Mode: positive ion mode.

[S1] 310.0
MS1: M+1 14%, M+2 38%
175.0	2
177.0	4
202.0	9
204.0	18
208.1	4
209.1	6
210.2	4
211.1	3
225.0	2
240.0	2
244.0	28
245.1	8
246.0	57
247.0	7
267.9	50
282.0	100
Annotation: Reads as inorganic or metal-containing ion. Confidence 0.80. Elutes at 5.3 min. Energy setting: 35.

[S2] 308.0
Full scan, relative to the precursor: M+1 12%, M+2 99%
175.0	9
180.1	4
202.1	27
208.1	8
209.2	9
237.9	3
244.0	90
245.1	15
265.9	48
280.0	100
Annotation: Reads as inorganic or metal-containing ion. This scan alone may not settle the call. Confidence 0.78. Elutes at 5.8 min. Energy setting: 35.

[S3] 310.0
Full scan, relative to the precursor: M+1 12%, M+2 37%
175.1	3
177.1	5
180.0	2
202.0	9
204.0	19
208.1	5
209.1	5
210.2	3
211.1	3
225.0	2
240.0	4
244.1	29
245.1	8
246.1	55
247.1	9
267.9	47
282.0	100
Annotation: Reads as inorganic or metal-containing ion. This scan alone may not settle the call. Confidence 0.78. Elutes at 5.8 min. Energy setting: 35.

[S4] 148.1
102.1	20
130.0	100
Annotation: Ion formula probably C5H10NO4+. This scan alone may not settle the call. Elutes at 6.2 min. Energy setting: 35.

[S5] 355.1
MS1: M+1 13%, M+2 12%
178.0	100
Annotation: Ion formula probably C12H23N2O6S2+. This ion alone may not settle the call. Elutes at 6.9 min. Energy setting: 35.

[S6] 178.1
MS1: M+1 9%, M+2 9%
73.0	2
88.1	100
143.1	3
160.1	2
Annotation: Ion formula probably C6H12NO3S+. This scan alone may not settle the call. Elutes at 6.9 min. Energy setting: 35.

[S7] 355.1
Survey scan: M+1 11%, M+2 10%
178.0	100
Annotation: [2M+H]+ of C6H11NO3S; best candidate, uncertain: 2-amino-3-prop-2-enylsulfinylpropanoic acid, C=CC[S+]([O-])CC(N)C(=O)O. This ion alone may not settle the call. Confidence 0.57. Elutes at 6.9 min. Energy setting: 35.

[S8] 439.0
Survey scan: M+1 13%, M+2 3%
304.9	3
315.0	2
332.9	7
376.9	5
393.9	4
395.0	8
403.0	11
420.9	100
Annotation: Reads as inorganic or metal-containing ion. Confidence 0.80. Elutes at 7.8 min. Energy setting: 35.

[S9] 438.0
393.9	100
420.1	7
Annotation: Reads as inorganic or metal-containing ion. Confidence 0.80. Elutes at 7.8 min. Energy setting: 35.

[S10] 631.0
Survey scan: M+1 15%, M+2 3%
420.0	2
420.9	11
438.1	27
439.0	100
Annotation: Reads as inorganic or metal-containing ion. This scan alone may not settle the call. Confidence 0.78. Elutes at 7.9 min. Energy setting: 35.

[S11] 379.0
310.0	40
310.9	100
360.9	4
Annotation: Reads as inorganic or metal-containing ion. This scan alone may not settle the call. Confidence 0.78. Elutes at 9.1 min. Energy setting: 35.

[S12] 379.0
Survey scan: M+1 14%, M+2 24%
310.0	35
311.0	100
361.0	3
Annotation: Reads as inorganic or metal-containing ion. This scan alone may not settle the call. Confidence 0.78. Elutes at 9.1 min. Energy setting: 35.

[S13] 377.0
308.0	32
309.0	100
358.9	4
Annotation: Reads as inorganic or metal-containing ion. This scan alone may not settle the call. Confidence 0.78. Elutes at 9.1 min. Energy setting: 35.

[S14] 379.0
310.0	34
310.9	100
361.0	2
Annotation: Reads as inorganic or metal-containing ion. This scan alone may not settle the call. Confidence 0.78. Elutes at 9.3 min. Energy setting: 35.

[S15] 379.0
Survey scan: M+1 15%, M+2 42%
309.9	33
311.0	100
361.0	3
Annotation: Reads as inorganic or metal-containing ion. Confidence 0.80. Elutes at 9.4 min. Energy setting: 35.

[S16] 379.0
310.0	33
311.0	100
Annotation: Reads as inorganic or metal-containing ion. Confidence 0.80. Elutes at 9.5 min. Energy setting: 35.

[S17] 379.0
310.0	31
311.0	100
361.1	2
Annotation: Reads as inorganic or metal-containing ion. This scan alone may not settle the call. Confidence 0.78. Elutes at 9.5 min. Energy setting: 35.

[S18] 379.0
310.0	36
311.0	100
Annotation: Reads as inorganic or metal-containing ion. This scan alone may not settle the call. Confidence 0.78. Elutes at 9.6 min. Energy setting: 35.

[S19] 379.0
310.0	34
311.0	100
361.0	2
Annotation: Reads as inorganic or metal-containing ion. This scan alone may not settle the call. Confidence 0.78. Elutes at 9.6 min. Energy setting: 35.

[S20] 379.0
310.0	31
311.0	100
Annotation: Reads as inorganic or metal-containing ion. This scan alone may not settle the call. Confidence 0.78. Elutes at 9.7 min. Energy setting: 35.

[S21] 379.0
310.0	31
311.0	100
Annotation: Reads as inorganic or metal-containing ion. This scan alone may not settle the call. Confidence 0.78. Elutes at 9.9 min. Energy setting: 35.

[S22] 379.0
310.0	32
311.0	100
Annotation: Reads as inorganic or metal-containing ion. This scan alone may not settle the call. Confidence 0.78. Elutes at 9.9 min. Energy setting: 35.

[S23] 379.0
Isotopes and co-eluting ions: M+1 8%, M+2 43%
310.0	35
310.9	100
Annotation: Reads as inorganic or metal-containing ion. This scan alone may not settle the call. Confidence 0.78. Elutes at 10.0 min. Energy setting: 35.

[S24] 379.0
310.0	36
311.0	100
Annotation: Reads as inorganic or metal-containing ion. This scan alone may not settle the call. Confidence 0.78. Elutes at 10.0 min. Energy setting: 35.

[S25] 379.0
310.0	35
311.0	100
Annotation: Reads as inorganic or metal-containing ion. This scan alone may not settle the call. Confidence 0.78. Elutes at 10.1 min. Energy setting: 35.

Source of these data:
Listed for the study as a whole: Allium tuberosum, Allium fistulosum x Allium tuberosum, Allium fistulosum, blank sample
Acquired on: LTQ-FT (Thermo Fisher Scientific)
Run details: tissue: leaf; organism: Allium tuberosum; cultivar: Kinumidori
Title: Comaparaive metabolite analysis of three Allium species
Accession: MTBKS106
